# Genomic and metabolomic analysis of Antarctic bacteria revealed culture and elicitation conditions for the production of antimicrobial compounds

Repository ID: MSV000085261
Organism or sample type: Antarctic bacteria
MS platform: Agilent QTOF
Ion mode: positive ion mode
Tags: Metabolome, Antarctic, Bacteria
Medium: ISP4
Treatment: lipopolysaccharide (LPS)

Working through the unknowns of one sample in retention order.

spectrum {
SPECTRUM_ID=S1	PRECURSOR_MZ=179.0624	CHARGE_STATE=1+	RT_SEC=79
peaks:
[109.011, 321] C6H5S+ (C3H6N2 lost),
[108.001, 576],
[102.032, 250] C7H4N+ (C2H7NS lost),
[96.001, 295],
[94.993, 759] C5H3S+ (C4H8N2 lost),
[69.986, 677],
[68.978, 999] C3HS+,
[65.039, 420] C5H5+,
[52.030, 317],
[51.020, 693]
}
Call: Tentatively N,N-dimethyl-1,3-benzothiazol-2-amine, CN(C)c1nc2ccccc2s1 (C9H10N2S, [M+H]+). This scan alone may not settle the call.
Ranked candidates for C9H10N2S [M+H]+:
- N,N-dimethyl-1,3-benzothiazol-2-amine, CN(C)c1nc2ccccc2s1: 57%
- none of these: 43%

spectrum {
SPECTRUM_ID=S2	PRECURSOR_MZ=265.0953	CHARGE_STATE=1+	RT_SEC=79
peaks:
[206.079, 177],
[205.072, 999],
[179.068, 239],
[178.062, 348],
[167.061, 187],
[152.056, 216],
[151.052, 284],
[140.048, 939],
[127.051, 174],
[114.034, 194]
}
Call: The ion is C16H13N2O2+. This scan alone may not settle the call. Much of the strong signal is not assigned to this ion.

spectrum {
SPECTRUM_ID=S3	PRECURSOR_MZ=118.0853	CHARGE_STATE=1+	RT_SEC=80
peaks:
[77.038, 165],
[74.013, 94],
[64.926, 56],
[62.930, 80],
[62.014, 351],
[61.009, 145],
[58.065, 999] C3H8N+ (C2H4O2 lost),
[53.037, 106] C4H5+ (CH7NO2 lost),
[51.021, 344] C4H3+ (CH9NO2 lost),
[50.012, 133]
}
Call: Tentative composition C5H12NO2+.
